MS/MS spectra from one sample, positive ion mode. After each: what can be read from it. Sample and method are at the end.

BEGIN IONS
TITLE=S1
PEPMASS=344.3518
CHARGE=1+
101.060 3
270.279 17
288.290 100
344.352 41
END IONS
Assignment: Best ion formula, uncertain: C21H46NO2+. (p = 0.51). tR 1300 s.
Annotated peaks: m/z 344.352 C21H46NO2+ precursor; m/z 288.290 C17H38NO2+ (loss of C4H8); m/z 270.279 C17H36NO+ (loss of C4H10O)

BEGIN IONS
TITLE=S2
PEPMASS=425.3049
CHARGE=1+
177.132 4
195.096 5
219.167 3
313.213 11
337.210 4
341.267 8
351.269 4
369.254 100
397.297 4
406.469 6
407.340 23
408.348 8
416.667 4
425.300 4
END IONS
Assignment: Best ion formula, uncertain: C28H41O3+. A better scan would help confirm this. Some main peaks are unassigned, so the spectrum may be mixed. tR 1367 s.

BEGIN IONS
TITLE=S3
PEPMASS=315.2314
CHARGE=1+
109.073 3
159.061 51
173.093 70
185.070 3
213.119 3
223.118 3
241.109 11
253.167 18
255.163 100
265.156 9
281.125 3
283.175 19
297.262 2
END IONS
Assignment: Composition C21H31O2+; not identified further. A better scan would help confirm this. Some main peaks are unassigned, so the spectrum may be mixed. tR 1369 s.

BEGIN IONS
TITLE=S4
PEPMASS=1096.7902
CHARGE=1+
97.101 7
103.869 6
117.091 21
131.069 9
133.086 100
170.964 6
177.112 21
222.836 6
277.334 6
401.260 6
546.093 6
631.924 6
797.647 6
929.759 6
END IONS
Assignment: Small ions: 133.086 C6H13O3+, 117.091 C6H13O2+, 97.101 C7H13+. tR 1236 s.

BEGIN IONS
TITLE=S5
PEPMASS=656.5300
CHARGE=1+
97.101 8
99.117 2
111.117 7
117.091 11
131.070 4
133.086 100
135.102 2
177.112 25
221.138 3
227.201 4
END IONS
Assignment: [M+NH4]+ of C34H70O10; a weak lead is CCCCCCCCCCCCCCCCOCCOCCOCCOCCOCCOCCOCCOCCOCCO or something close to it. Likely class: Organooxygen compounds. (p = 0.63). tR 1388 s.
Structure candidates for C34H70O10 [M+NH4]+, most likely first: 63% CCCCCCCCCCCCCCCCOCCOCCOCCOCCOCCOCCOCCOCCOCCO; 37% something else
Annotated peaks: m/z 227.201 C14H27O2+; m/z 117.091 C6H13O2+; m/z 111.117 C8H15+; m/z 97.101 C7H13+

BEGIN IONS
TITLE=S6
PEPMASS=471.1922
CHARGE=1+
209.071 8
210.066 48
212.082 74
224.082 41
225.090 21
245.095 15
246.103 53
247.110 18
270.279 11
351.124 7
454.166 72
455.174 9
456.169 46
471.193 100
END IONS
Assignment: Mass differences fit NH3 to 454.166. Candidate ion formulas, none certain: C28H28ClN4O+ (score 0.26, explains 96%); C25H31N2O5S+ (score 0.20, explains 94%). tR 1325 s.

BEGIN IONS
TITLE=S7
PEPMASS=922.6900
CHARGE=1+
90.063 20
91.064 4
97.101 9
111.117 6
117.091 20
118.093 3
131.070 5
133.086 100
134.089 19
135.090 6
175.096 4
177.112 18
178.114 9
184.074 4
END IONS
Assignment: Best ion formula, uncertain: C46H98NO16+. What was isolated is the M+2 isotope of that ion. (p = 0.57). tR 1292 s.

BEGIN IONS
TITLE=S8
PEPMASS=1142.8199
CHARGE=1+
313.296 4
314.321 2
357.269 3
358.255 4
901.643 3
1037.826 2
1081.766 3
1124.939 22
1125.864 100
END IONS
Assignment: Best ion formula, uncertain: C56H118NO21+. What was isolated is the M+2 isotope of that ion. tR 1233 s.

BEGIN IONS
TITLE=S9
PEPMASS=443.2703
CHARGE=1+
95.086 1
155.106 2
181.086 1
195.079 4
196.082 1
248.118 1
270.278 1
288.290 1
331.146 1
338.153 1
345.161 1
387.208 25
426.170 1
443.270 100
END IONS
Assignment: Mass differences fit C4H8 to 387.208. Small ions: 155.106 C9H15O2+. tR 1239 s.

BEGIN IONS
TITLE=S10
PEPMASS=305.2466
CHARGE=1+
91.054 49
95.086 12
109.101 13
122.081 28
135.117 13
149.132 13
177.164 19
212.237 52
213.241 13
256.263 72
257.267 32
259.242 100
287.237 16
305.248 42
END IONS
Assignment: Ion C20H33O2+, likely [M+H]+ of C20H32O2; structure open. (p = 0.89). tR 1238 s.
Structure candidates for C20H32O2 [M+H]+, most likely first: 30% 8(14)-Abietenic acid, CC(C)C1C=C2CCC3C(C)(C(=O)O)CCCC3(C)C2CC1; 70% something else
Annotated peaks: m/z 305.248 C20H33O2+ precursor; m/z 287.237 C20H31O+ (loss of H2O); m/z 259.242 C19H31+ (loss of CH2O2); m/z 177.164 C13H21+ (loss of C7H12O2); m/z 149.132 C11H17+ (loss of C9H16O2); m/z 135.117 C10H15+ (loss of C10H18O2); m/z 109.101 C8H13+ (loss of C12H20O2); m/z 95.086 C7H11+; m/z 91.054 C7H7+

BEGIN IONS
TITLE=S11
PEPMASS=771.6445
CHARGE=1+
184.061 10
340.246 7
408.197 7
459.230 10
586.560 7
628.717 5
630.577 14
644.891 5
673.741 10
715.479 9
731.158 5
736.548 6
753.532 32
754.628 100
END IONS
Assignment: Best ion formula, uncertain: C44H87N2O8+. tR 1370 s.

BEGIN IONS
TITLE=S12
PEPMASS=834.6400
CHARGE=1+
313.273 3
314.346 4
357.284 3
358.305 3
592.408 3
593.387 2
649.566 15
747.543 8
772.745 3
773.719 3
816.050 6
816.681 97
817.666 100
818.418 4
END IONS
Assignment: Best ion formula, uncertain: C42H90NO14+. What was isolated is the M+2 isotope of that ion. tR 1327 s.

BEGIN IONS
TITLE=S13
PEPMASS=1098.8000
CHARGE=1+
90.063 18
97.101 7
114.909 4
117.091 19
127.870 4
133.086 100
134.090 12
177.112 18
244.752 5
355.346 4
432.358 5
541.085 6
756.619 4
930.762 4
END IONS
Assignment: Best ion formula, uncertain: C54H114NO20+. What was isolated is the M+2 isotope of that ion. (p = 0.69). tR 1237 s.

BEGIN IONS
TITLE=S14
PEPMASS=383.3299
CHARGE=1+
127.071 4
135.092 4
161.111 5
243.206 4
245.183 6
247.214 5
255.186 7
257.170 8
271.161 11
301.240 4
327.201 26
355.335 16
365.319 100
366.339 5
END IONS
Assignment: Ion C27H43O+, likely [M+H]+ of C27H42O; structure open. Likely class: Steroids and steroid derivatives. (p = 0.74). tR 1306 s.
Structure candidates, most likely first: 14% cholesta-5,7-dien-3beta,25-diol, CC(CCCC(C)(C)O)C1CCC2C3=CC=C4CC(O)CCC4(C)C3CCC21C as [M+H-H2O]+; 11% CC(C)CCCC(C)C1CCC2C3=CC=C4CC(O)CCC4(C)C3=CCC21C as [M+H]+; 8% Colestolone, CC(C)CCCC(C)C1CC(=O)C2=C3CCC4CC(O)CCC4(C)C3CCC21C as [M+H-H2O]+; 67% something else
Annotated peaks: m/z 365.319 C27H41+ (loss of H2O); m/z 355.335 C26H43+ (loss of CO)

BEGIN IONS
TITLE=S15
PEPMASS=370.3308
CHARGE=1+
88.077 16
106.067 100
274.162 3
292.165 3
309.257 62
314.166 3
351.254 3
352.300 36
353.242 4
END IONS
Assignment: Composition C22H44NO3+; not identified further. A better scan would help confirm this. Some main peaks are unassigned, so the spectrum may be mixed. tR 1245 s.

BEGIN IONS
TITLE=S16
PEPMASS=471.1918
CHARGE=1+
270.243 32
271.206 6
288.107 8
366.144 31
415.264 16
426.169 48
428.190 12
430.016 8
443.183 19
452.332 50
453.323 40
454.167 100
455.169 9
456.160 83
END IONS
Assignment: Mass differences fit NH3 to 454.167, CH3NO to 426.169. tR 1243 s.

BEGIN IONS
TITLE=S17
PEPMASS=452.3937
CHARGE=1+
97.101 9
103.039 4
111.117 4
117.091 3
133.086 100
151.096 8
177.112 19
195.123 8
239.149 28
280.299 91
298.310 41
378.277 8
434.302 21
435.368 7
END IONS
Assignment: [M+NH4]+ of C24H50O6; a weak lead is CCCCCCCCCCCCCCOCCOCCOCCOCCOCCO or something close to it. tR 1277 s.

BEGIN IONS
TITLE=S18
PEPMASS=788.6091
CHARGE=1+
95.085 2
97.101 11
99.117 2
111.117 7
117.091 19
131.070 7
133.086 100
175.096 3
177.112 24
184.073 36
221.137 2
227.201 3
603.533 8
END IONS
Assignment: Small ions: 133.086 C6H13O3+, 131.070 C6H11O3+, 117.091 C6H13O2+, 111.117 C8H15+, 97.101 C7H13+. tR 1329 s.

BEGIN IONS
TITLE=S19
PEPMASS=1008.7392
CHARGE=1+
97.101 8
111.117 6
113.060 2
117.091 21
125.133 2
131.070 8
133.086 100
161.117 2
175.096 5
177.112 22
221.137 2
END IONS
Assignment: [M+NH4]+ of C50H102O18; a weak lead is CCCCCCCCCCCCCCCCOCCOCCOCCOCCOCCOCCOCCOCCOCCOCCOCCOCCOCCOCCOCCOCCOCCO or something close to it. (p = 0.52). tR 1257 s.
Structure candidates for C50H102O18 [M+NH4]+, most likely first: 52% CCCCCCCCCCCCCCCCOCCOCCOCCOCCOCCOCCOCCOCCOCCOCCOCCOCCOCCOCCOCCOCCOCCO; 48% something else
Annotated peaks: m/z 177.112 C8H17O4+; m/z 175.096 C8H15O4+; m/z 133.086 C6H13O3+; m/z 131.070 C6H11O3+; m/z 117.091 C6H13O2+; m/z 111.117 C8H15+; m/z 97.101 C7H13+

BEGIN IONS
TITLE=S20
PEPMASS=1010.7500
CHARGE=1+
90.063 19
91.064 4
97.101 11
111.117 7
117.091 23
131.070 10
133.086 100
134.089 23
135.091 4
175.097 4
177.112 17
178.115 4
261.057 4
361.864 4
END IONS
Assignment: Best ion formula, uncertain: C50H106NO18+. What was isolated is the M+2 isotope of that ion. (p = 0.69). tR 1265 s.

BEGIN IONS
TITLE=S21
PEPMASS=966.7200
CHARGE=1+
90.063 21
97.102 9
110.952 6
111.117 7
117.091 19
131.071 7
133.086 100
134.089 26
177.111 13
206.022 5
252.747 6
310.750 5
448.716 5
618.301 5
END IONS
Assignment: Best ion formula, uncertain: C48H102NO17+. What was isolated is the M+2 isotope of that ion. (p = 0.72). tR 1275 s.

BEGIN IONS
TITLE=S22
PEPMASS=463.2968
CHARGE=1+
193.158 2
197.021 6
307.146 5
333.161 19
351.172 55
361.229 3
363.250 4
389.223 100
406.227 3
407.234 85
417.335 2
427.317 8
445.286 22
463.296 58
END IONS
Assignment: Mass differences fit H2O to 445.286, C4H8 to 407.234. tR 1260 s.

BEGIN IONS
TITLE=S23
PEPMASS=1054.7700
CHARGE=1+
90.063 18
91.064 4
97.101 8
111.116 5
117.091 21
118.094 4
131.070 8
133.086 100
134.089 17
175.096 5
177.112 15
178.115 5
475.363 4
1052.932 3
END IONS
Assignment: Best ion formula, uncertain: C52H110NO19+. What was isolated is the M+2 isotope of that ion. (p = 0.71). tR 1250 s.

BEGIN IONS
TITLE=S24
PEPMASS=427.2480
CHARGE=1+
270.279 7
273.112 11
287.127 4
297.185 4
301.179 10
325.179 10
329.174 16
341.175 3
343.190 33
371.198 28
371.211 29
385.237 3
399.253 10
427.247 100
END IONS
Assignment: Ion C26H35O5+, likely [M+H]+ of C26H34O5; structure open. (p = 0.87). tR 1330 s.
Annotated peaks: m/z 427.247 C26H35O5+ precursor; m/z 399.253 C25H35O4+ (loss of CO); m/z 385.237 C24H33O4+ (loss of C2H2O); m/z 343.190 C21H27O4+ (loss of C5H8O); m/z 341.175 C21H25O4+ (loss of C5H10O); m/z 329.174 C20H25O4+ (loss of C6H10O); m/z 325.179 C21H25O3+ (loss of C5H10O2); m/z 301.179 C19H25O3+ (loss of C7H10O2); m/z 297.185 C20H25O2+ (loss of C6H10O3); m/z 287.127 C17H19O4+ (loss of C9H16O); m/z 273.112 C16H17O4+ (loss of C10H18O)

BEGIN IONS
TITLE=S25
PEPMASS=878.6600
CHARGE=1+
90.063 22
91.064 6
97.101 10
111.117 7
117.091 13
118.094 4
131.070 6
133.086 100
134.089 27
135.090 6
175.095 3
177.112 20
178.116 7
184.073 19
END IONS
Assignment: Best ion formula, uncertain: C51H93NO8P+. tR 1305 s.
Annotated peaks: m/z 184.073 C5H15NO4P+; m/z 131.070 C6H11O3+; m/z 117.091 C6H13O2+; m/z 111.117 C8H15+; m/z 97.101 C7H13+

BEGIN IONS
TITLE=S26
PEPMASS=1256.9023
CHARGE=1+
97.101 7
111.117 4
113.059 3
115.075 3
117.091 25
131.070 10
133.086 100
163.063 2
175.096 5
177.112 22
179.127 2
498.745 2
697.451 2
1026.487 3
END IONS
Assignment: Small ions: 133.086 C6H13O3+, 117.091 C6H13O2+, 97.101 C7H13+. tR 1386 s.

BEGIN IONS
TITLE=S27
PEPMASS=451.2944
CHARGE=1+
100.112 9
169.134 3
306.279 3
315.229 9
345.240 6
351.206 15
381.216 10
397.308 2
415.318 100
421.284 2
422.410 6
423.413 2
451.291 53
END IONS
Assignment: Mass differences fit HCl to 415.318. Small ions: 100.112 C6H14N+. tR 1349 s.

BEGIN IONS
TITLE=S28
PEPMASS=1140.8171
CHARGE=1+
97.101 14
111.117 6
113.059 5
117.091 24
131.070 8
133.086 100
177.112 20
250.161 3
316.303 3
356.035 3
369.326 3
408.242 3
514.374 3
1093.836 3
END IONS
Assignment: [M+NH4]+ of C56H114O21; a weak lead is Polyethylene glycol cetyl ether, CCCCCCCCCCCCCCCCOCCOCCOCCOCCOCCOCCOCCOCCOCCOCCOCCOCCOCCOCCOCCOCCOCCOCCOCCOCCO or something close to it. (p = 0.52). tR 1224 s.
Structure candidates for C56H114O21 [M+NH4]+, most likely first: 52% Polyethylene glycol cetyl ether, CCCCCCCCCCCCCCCCOCCOCCOCCOCCOCCOCCOCCOCCOCCOCCOCCOCCOCCOCCOCCOCCOCCOCCOCCOCCO; 3% CC(C)CCCCCCCCCCCCCOCCOCCOCCOCCOCCOCCOCCOCCOCCOCCOCCOCCOCCOCCOCCOCCOCCOCCOCCOCCO; 45% something else
Annotated peaks: m/z 177.112 C8H17O4+; m/z 133.086 C6H13O3+; m/z 131.070 C6H11O3+; m/z 117.091 C6H13O2+; m/z 113.059 C6H9O2+; m/z 111.117 C8H15+; m/z 97.101 C7H13+

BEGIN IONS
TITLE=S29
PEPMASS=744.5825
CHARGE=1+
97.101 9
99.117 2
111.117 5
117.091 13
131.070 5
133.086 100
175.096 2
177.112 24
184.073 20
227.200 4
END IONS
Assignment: Best ion formula, uncertain: C38H82NO12+. This spectrum alone may not be enough to confirm it. (p = 0.53). tR 1346 s.
Structure candidates for C38H78O12 [M+NH4]+, most likely first: 20% CCCCCCCCCCCCCCCCOCCOCCOCCOCCOCCOCCOCCOCCOCCOCCOCCO; 80% something else
Annotated peaks: m/z 184.073 C9H12O4+•; m/z 177.112 C8H17O4+; m/z 133.086 C6H13O3+; m/z 131.070 C6H11O3+; m/z 117.091 C6H13O2+; m/z 111.117 C8H15+; m/z 97.101 C7H13+

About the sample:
Sample origin: Homo sapiens
Mass spectrometer: LTQ Orbitrap Velos
Preparation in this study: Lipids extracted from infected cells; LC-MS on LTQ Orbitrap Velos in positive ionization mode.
Treatment: icSARS-CoV infection
Time: 48 h post-infection
Strain: 2B4
Material: cells
Dose: MOI 5
Method: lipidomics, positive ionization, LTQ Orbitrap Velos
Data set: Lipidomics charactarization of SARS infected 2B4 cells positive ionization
Keywords: proteomics
